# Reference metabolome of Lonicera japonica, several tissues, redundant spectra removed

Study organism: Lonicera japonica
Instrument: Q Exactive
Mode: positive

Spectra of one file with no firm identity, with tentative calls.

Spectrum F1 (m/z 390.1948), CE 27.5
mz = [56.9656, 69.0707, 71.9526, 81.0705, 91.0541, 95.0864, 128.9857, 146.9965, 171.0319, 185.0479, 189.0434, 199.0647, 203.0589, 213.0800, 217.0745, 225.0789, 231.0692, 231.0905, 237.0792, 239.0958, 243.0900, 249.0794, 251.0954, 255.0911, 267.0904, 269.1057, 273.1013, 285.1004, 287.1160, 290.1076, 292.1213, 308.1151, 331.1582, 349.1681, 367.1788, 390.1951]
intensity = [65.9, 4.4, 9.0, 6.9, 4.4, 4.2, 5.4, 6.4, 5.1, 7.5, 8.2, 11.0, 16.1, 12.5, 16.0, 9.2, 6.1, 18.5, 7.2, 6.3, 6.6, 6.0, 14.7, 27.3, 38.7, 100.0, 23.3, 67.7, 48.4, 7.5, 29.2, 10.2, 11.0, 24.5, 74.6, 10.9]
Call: Reads as metal adduct ion. Confidence 0.69.

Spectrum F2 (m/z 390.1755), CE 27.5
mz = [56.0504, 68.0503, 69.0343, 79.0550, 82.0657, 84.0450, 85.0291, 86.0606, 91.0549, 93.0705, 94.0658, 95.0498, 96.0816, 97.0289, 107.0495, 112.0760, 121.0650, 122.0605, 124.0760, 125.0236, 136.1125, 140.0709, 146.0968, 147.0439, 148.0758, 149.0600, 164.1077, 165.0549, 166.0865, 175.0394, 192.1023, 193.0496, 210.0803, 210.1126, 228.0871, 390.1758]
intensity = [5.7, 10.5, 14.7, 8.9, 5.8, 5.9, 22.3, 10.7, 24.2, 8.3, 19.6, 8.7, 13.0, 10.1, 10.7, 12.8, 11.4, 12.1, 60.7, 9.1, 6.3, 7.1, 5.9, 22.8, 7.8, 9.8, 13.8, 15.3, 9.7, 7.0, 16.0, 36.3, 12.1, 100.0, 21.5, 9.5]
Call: Likely formula C17H27NO9 ([M+H]+, ion C17H28NO9+). Confidence 0.90.
Assigned peaks: 390.1758: C17H28NO9+ (precursor); 228.0871: C10H14NO5+ (loss of C7H14O4); 210.1126: C11H16NO3+ (loss of C6H12O6); 193.0496: C10H9O4+ (loss of C7H19NO5); 192.1023: C11H14NO2+ (loss of C6H14O7); 175.0394: C10H7O3+; 166.0865: C9H12NO2+; 165.0549: C9H9O3+; 164.1077: C10H14NO+; 149.0600: C9H9O2+; 148.0758: C9H10NO+; 147.0439: C9H7O2+; 146.0968: C10H12N+; 140.0709: C7H10NO2+; 136.1125: C9H14N+; 125.0236: C6H5O3+; 124.0760: C7H10NO+; 122.0605: C7H8NO+; 121.0650: C8H9O+; 112.0760: C6H10NO+; 107.0495: C7H7O+; 97.0289: C5H5O2+; 96.0816: C6H10N+; 95.0498: C6H7O+; 94.0658: C6H8N+; 93.0705: C7H9+; 91.0549: C7H7+; 86.0606: C4H8NO+; 85.0291: C4H5O2+; 84.0450: C4H6NO+; 82.0657: C5H8N+; 79.0550: C6H7+; 69.0343: C4H5O+; 68.0503: C4H6N+; 56.0504: C3H6N+

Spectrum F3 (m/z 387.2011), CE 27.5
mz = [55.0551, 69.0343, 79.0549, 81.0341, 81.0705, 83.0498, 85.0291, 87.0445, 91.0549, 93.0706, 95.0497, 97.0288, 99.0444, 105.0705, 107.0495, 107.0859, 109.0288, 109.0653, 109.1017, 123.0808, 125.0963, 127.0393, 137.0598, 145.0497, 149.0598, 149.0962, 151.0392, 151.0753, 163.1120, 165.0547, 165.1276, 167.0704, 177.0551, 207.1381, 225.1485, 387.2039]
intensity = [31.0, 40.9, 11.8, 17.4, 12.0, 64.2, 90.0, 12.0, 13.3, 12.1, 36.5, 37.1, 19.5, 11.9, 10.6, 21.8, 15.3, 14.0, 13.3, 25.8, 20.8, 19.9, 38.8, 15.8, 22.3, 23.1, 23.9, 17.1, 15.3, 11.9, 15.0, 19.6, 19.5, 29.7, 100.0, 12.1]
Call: Neutral losses: C6H10O5 to 225.1485, C6H12O6 to 207.1381. By mass alone: 165.1276 C11H17O+, 163.1120 C11H15O+, 149.0962 C10H13O+, 145.0497 C6H9O4+, 127.0393 C6H7O3+, 125.0963 C8H13O+, 123.0808 C8H11O+, 109.1017 C8H13+, 109.0653 C7H9O+, 109.0288 C6H5O2+, 107.0859 C8H11+, 107.0495 C7H7O+, 105.0705 C8H9+, 99.0444 C5H7O2+, 97.0288 C5H5O2+, 95.0497 C6H7O+, 93.0706 C7H9+, 91.0549 C7H7+, 87.0445 C4H7O2+, 85.0291 C4H5O2+, 83.0498 C5H7O+, 81.0705 C6H9+, 81.0341 C5H5O+. No confident formula. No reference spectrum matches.

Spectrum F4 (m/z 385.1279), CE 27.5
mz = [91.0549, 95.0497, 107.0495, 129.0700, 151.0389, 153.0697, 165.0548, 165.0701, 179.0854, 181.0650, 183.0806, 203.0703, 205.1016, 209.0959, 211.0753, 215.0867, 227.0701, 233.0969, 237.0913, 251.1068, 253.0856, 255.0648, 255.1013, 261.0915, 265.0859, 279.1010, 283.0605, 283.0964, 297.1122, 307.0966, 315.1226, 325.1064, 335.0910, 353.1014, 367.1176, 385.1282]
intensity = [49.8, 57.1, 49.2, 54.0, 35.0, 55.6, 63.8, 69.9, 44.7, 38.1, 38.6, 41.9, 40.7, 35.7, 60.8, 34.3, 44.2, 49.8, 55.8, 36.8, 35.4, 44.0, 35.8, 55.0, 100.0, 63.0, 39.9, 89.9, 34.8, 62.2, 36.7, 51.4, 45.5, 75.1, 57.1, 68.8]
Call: Likely formula C21H20O7 ([M+H]+, ion C21H21O7+). Confidence 0.71.
Assigned peaks: 385.1282: C21H21O7+ (precursor); 367.1176: C21H19O6+ (loss of H2O); 335.0910: C20H15O5+ (loss of CH6O2); 315.1226: C18H19O5+ (loss of C3H2O2); 307.0966: C19H15O4+ (loss of C2H6O3); 297.1122: C18H17O4+ (loss of C3H4O3); 283.0964: C17H15O4+ (loss of C4H6O3); 283.0605: C16H11O5+ (loss of C5H10O2); 265.0859: C17H13O3+ (loss of C4H8O4); 261.0915: C18H13O2+ (loss of C3H8O5); 255.1013: C16H15O3+ (loss of C5H6O4); 255.0648: C15H11O4+ (loss of C6H10O3); 253.0856: C16H13O3+ (loss of C5H8O4); 251.1068: C17H15O2+ (loss of C4H6O5); 237.0913: C16H13O2+ (loss of C5H8O5); 233.0969: C17H13O+ (loss of C4H8O6); 227.0701: C14H11O3+ (loss of C7H10O4); 215.0867: C17H11+ (loss of C4H10O7); 211.0753: C14H11O2+ (loss of C7H10O5); 209.0959: C15H13O+ (loss of C6H8O6); 205.1016: C16H13+ (loss of C5H8O7); 203.0703: C12H11O3+ (loss of C9H10O4); 183.0806: C13H11O+; 181.0650: C13H9O+; 179.0854: C14H11+; 165.0701: C13H9+; 165.0548: C9H9O3+; 153.0697: C12H9+; 151.0389: C8H7O3+; 129.0700: C10H9+; 107.0495: C7H7O+; 95.0497: C6H7O+; 91.0549: C7H7+

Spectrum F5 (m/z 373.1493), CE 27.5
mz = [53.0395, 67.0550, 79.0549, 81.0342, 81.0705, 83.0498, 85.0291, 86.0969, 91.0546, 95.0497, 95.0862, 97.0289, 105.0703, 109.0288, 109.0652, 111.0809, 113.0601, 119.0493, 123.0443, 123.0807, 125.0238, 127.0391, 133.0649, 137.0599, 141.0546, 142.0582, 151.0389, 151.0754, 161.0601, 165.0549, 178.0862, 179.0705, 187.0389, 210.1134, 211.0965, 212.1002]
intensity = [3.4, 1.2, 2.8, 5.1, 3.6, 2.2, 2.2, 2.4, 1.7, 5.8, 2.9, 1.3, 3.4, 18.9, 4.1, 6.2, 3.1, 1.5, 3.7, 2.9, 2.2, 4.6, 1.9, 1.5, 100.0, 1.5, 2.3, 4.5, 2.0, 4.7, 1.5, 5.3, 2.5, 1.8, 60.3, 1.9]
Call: Tentatively C=CC1C(OC2OC(CO)C(O)C(O)C2O)OC=C2C(=O)OC(C)CC21 or a related isomer (C17H24O9, [M+H]+). Confidence 0.50.
Possible structures for C17H24O9 [M+H]+ (probability): C=CC1C(OC2OC(CO)C(O)C(O)C2O)OC=C2C(=O)OC(C)CC21 (12%); not listed (88%)
Assigned peaks: 211.0965: C11H15O4+ (loss of C6H10O5); 179.0705: C10H11O3+ (loss of C7H14O6); 165.0549: C9H9O3+; 151.0754: C9H11O2+; 141.0546: C7H9O3+; 127.0391: C6H7O3+; 111.0809: C7H11O+; 109.0652: C7H9O+; 109.0288: C6H5O2+; 95.0497: C6H7O+; 81.0342: C5H5O+

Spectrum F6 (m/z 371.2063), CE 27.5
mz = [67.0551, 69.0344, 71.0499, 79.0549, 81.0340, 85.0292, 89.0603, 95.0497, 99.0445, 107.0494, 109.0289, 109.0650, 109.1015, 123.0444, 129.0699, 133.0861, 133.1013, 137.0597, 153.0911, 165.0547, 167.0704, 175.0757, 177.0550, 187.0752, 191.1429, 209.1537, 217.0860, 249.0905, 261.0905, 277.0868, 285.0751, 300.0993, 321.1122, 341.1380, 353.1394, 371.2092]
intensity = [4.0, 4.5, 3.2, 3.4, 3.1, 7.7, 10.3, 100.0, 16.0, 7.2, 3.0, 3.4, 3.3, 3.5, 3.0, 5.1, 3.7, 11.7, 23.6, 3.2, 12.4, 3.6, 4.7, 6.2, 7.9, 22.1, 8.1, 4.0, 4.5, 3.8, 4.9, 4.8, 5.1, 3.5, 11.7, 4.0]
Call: Likely formula C19H30O7 ([M+H]+, ion C19H31O7+). Confidence 0.83.
Assigned peaks: 371.2092: C19H31O7+ (precursor); 209.1537: C13H21O2+ (loss of C6H10O5); 191.1429: C13H19O+ (loss of C6H12O6); 187.0752: C12H11O2+ (loss of C7H20O5); 177.0550: C10H9O3+ (loss of C9H22O4); 167.0704: C9H11O3+; 153.0911: C9H13O2+; 137.0597: C8H9O2+; 133.0861: C6H13O3+; 107.0494: C7H7O+; 99.0445: C5H7O2+; 95.0497: C6H7O+; 89.0603: C4H9O2+; 85.0292: C4H5O2+; 69.0344: C4H5O+; 67.0551: C5H7+

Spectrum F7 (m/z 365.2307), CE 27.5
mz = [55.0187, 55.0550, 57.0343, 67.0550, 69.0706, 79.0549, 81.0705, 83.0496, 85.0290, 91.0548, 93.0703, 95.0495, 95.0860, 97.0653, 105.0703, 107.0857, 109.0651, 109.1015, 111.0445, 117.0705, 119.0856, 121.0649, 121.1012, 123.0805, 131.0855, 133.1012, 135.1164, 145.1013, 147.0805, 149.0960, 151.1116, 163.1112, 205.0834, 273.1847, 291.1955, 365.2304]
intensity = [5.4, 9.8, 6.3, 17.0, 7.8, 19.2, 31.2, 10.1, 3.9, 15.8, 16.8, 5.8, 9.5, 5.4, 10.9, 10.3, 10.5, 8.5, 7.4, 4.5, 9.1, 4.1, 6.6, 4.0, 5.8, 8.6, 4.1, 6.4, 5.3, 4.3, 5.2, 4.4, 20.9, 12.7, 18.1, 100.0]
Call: By mass alone: 151.1116 C10H15O+, 149.0960 C10H13O+, 147.0805 C10H11O+, 145.1013 C11H13+, 133.1012 C10H13+, 131.0855 C10H11+, 123.0805 C8H11O+, 121.1012 C9H13+, 121.0649 C8H9O+, 119.0856 C9H11+, 117.0705 C9H9+, 111.0445 C6H7O2+, 109.1015 C8H13+, 109.0651 C7H9O+, 107.0857 C8H11+, 105.0703 C8H9+, 97.0653 C6H9O+, 95.0860 C7H11+, 95.0495 C6H7O+, 93.0703 C7H9+, 91.0548 C7H7+, 85.0290 C4H5O2+, 83.0496 C5H7O+, 81.0705 C6H9+, 79.0549 C6H7+. Possible markers: 91.0548 (benzyl or tropylium). No confident formula. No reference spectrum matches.

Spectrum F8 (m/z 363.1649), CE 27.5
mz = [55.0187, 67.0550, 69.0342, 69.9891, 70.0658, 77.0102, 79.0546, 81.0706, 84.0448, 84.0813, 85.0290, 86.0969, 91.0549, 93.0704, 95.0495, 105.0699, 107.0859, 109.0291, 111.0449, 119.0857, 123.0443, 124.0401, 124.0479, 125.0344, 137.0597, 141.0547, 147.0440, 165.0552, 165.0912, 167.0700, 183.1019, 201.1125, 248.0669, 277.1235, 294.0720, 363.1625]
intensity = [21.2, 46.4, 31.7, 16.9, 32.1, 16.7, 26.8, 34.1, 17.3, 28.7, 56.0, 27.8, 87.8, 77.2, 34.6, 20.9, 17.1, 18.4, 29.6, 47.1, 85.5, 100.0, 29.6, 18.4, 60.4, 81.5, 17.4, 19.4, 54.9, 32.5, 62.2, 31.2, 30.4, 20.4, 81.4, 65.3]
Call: Neutral losses: C6H10O5 to 201.1125, C6H12O6 to 183.1019. By mass alone: 141.0547 C7H9O3+, 125.0344 C5H5N2O2+, 124.0401 C6H6NO2+, 123.0443 C7H7O2+, 119.0857 C9H11+, 109.0291 C6H5O2+, 107.0859 C8H11+, 105.0699 C8H9+, 95.0495 C6H7O+, 93.0704 C7H9+, 91.0549 C7H7+, 86.0969 C5H12N+, 85.0290 C4H5O2+, 84.0813 C5H10N+, 84.0448 C4H6NO+, 79.0546 C6H7+. Possible markers: 91.0549 (benzyl or tropylium), 86.0969 (leucine or isoleucine immonium), 84.0813 (lysine or pipecolate immonium). No confident formula. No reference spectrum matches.
